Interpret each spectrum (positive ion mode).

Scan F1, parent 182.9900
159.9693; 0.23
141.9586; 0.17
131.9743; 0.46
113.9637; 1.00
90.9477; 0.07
Likely inorganic or metal-containing ion. Estimated probability 0.80. RT 2.3 min.

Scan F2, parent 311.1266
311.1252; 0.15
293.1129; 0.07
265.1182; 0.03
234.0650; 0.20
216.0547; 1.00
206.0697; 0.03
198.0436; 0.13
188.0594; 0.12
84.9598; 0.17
Ion formula probably C19H19O4+. The call may need more than this one scan. Much of the strong signal is not assigned to this ion. RT 2.5 min.

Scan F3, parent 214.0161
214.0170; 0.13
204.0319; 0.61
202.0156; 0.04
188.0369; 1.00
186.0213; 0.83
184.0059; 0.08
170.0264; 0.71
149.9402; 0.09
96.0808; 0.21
Probably not a sample metabolite as such: iron adduct ion, FeC7H12NO3+. Estimated probability 0.78. RT 2.5 min.

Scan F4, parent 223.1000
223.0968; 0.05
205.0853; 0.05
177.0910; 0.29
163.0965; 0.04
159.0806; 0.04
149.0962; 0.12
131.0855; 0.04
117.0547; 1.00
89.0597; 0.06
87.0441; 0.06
Low-mass fragments fit 117.0547 C5H9O3+, 89.0597 C4H9O2+, 87.0441 C4H7O2+. Candidate ion formulas, none certain: C9H19O4S+ 0.23. RT 2.8 min.

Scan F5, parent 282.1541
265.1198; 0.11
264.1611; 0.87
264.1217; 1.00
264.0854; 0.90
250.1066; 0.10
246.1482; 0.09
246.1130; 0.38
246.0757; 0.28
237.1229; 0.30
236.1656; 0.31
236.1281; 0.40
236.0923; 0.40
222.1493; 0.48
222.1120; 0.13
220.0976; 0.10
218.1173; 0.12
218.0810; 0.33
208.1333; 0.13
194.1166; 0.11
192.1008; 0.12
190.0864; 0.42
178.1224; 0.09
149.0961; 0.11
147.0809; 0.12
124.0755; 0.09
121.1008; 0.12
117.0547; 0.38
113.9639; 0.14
Low-mass fragments fit 149.0961 C10H13O+, 117.0547 C5H9O3+. RT 2.9 min.

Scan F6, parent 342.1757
324.1447; 0.05
324.1088; 0.08
307.1176; 0.05
306.0983; 0.05
296.1125; 0.04
279.1439; 0.37 = C12H23O7+ (CH5NO2 lost)
278.1033; 0.05
261.1333; 0.13 = C12H21O6+ (CH7NO3 lost)
249.1334; 0.10 = C11H21O6+ (C2H7NO3 lost)
234.1123; 0.03
205.1069; 0.16 = C9H17O5+
203.0908; 0.05
163.0966; 0.03
161.0810; 0.20 = C7H13O4+
141.0546; 0.03
119.0700; 0.04 = C5H11O3+
117.0546; 0.57 = C5H9O3+
103.0754; 0.23 = C5H11O2+
103.0390; 0.14 = C4H7O3+
99.0441; 1.00 = C5H7O2+
89.0596; 0.06 = C4H9O2+
87.0442; 0.08 = C4H7O2+
C13H28NO9+; most likely C13H24O9 as [M+NH4]+. No structure assigned. Estimated probability 0.81. RT 3.4 min.

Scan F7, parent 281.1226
264.1225; 0.05
263.1403; 0.06
117.0547; 1.00 = C5H9O3+
103.0753; 0.18 = C5H11O2+
103.0390; 0.19 = C4H7O3+
Tentatively COC(=O)COCCOCCOCCOCC(=O)O (C11H20O8, [M+H]+). Estimated probability 0.50. RT 3.5 min.
Candidates for C11H20O8 [M+H]+, with the chance of each: COC(=O)COCCOCCOCCOCC(=O)O: 0.50 | not listed: 0.50

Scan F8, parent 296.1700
279.1440; 0.24 = C12H23O7+ (NH3 lost)
278.2109; 0.05
278.1767; 0.04
278.1388; 0.10
278.1026; 0.18
269.1591; 0.11 = C11H25O7+ (HCN lost)
260.1292; 0.04
260.0920; 0.04
251.1493; 0.07 = C11H23O6+ (CH3NO lost)
250.1061; 0.09
234.1134; 0.04
232.0967; 0.07
218.0817; 0.04
206.1177; 0.04 = C12H16NO2+ (H10O5 lost)
191.0913; 0.10 = C8H15O5+
177.1123; 0.14 = C8H17O4+
175.0961; 0.13 = C8H15O4+
165.1123; 0.04 = C7H17O4+
163.0962; 0.06 = C7H15O4+
147.0651; 0.13 = C6H11O4+
133.0858; 0.15 = C6H13O3+
131.0702; 0.25 = C6H11O3+
103.0751; 0.10 = C5H11O2+
103.0390; 1.00 = C4H7O3+
89.0597; 0.48 = C4H9O2+
87.0441; 0.29 = C4H7O2+
Tentatively 1,4,7,10,13,16-hexaoxacyclooctadecan-2-one, O=C1COCCOCCOCCOCCOCCO1 (C12H22O7, [M+NH4]+). Estimated probability 0.65. RT 3.6 min.
Candidates for C12H22O7 [M+NH4]+, with the chance of each: 1,4,7,10,13,16-hexaoxacyclooctadecan-2-one, O=C1COCCOCCOCCOCCOCCO1: 0.65 | not listed: 0.35

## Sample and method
Source given for the study: environmental samples
Instrument: Q Exactive
Sample metadata: material: seawater dissolved organic matter; extract: PPL solid-phase extraction, methanol elution; method: C18 reverse phase, positive ESI, Q Exactive
Study: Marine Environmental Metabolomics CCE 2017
